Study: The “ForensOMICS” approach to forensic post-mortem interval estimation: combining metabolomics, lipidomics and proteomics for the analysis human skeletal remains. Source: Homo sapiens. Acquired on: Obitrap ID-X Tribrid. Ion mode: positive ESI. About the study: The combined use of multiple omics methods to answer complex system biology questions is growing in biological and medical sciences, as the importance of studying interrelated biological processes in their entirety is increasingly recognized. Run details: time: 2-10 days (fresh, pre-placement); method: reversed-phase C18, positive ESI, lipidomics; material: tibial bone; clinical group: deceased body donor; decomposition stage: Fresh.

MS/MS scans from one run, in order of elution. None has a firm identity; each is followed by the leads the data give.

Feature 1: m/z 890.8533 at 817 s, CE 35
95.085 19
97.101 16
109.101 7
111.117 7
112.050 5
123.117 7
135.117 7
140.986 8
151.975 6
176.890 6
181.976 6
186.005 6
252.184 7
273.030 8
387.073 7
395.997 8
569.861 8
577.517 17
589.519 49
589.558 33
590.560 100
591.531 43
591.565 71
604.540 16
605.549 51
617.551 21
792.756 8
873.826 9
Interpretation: Ion formula C57H112NO5+; adduct and structure open. A better scan would help confirm this.

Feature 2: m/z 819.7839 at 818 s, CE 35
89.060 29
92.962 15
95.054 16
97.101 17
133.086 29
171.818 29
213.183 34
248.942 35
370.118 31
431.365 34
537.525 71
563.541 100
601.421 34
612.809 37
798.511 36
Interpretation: Best ion formula, uncertain: C53H103O5+. A better scan would help confirm this.

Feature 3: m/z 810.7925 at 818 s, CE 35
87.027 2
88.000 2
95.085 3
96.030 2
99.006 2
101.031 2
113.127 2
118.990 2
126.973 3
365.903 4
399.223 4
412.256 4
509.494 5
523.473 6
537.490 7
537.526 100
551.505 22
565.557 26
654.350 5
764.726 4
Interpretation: Best ion formula, uncertain: C51H104NO5+.

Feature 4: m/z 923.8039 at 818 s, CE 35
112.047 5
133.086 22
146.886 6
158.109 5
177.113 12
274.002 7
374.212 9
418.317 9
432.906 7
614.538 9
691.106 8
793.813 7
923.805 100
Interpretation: Ion formula C58H108NaO6+; adduct and structure open. This ion alone may not settle the call.

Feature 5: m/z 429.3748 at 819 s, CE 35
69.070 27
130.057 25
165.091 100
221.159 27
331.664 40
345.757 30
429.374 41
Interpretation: Best ion formula, uncertain: C29H49O2+. A better scan would help confirm this. Confidence 0.76. The spectrum may be mixed.

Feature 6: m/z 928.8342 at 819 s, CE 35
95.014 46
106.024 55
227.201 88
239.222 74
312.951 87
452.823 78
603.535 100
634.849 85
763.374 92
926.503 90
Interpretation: Fragments: 603.535 C39H71O4+, 227.201 C14H27O2+. C59H110NO6+; most likely C59H106O6 as [M+NH4]+. No structure assigned. Much of the strong signal is not assigned to this ion.

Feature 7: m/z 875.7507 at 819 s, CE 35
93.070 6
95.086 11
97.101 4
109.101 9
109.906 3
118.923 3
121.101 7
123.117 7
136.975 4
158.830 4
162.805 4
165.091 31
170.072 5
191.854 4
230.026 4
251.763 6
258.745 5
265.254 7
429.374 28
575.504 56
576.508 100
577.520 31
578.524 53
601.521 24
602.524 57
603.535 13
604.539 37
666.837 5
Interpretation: Low-mass fragments fit 165.091 C10H13O2+, 123.117 C9H15+, 121.101 C9H13+, 109.101 C8H13+, 95.086 C7H11+, 93.070 C7H9+. No confident formula. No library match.

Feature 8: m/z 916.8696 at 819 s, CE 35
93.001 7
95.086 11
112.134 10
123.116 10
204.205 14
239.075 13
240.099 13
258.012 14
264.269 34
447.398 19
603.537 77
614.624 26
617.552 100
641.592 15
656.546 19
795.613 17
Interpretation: Best ion formula, uncertain: C59H114NO5+. A better scan would help confirm this. Confidence 0.84.

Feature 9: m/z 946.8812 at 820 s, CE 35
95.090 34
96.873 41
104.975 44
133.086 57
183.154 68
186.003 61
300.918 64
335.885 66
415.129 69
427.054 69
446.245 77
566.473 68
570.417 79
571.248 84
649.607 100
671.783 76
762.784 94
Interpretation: Ion formula C60H116NO6+; adduct and structure open.

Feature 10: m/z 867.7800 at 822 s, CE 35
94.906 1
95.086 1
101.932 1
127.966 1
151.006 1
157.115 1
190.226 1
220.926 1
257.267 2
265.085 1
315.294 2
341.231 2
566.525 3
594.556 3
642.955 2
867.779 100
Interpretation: Ion formula C55H104NaO5+; adduct and structure open. This ion alone may not settle the call.

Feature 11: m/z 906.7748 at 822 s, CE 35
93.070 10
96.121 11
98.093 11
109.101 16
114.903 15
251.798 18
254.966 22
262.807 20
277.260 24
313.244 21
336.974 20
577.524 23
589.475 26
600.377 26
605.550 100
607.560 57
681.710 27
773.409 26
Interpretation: Ion formula C55H104NO8+; adduct and structure open. A better scan would help confirm this.

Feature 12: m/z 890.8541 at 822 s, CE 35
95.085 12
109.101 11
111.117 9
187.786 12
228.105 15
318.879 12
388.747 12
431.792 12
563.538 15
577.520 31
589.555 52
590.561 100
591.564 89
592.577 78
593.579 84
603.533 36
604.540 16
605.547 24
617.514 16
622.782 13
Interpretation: Peaks explained: 589.555 C39H73O3+, 577.520 C37H69O4+, 563.538 C37H71O3+, 111.117 C8H15+, 109.101 C8H13+, 95.085 C7H11+. Ion formula C57H112NO5+; adduct and structure open.

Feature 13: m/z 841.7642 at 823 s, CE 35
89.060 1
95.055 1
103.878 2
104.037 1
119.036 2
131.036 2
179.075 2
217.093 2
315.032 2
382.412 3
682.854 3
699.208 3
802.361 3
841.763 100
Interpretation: Best ion formula, uncertain: C53H102NaO5+. This ion alone may not settle the call.

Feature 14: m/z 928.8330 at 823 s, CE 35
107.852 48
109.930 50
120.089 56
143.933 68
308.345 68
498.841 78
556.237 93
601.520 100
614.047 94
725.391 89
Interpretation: C59H110NO6+; most likely C59H106O6 as [M+NH4]+. No structure assigned. Much of the strong signal is not assigned to this ion.

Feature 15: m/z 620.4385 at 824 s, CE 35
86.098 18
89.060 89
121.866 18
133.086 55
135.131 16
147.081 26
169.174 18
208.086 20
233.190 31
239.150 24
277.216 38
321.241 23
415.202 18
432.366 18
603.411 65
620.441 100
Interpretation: Neutral losses: NH3 to 603.411. Low-mass fragments fit 89.060 C4H9O2+. No confident formula. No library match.
